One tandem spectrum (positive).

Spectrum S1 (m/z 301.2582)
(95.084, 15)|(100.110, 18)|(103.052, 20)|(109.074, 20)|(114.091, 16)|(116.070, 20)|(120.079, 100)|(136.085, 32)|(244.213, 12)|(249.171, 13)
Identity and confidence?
By mass alone: 116.070 C5H10NO2+, 100.110 C6H14N+. Formula candidates: C15H33N4O2+ (score 0.11, explains 89%). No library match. RT = 296 s

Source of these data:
Organism: Xenorhabdus
Acquired on: impact
Study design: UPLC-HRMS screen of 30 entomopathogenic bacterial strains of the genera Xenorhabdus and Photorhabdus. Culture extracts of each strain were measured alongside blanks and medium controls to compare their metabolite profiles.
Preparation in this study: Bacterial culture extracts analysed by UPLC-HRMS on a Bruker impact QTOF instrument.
Data set: Xenorhabdus Photorhabdus GoetheUni
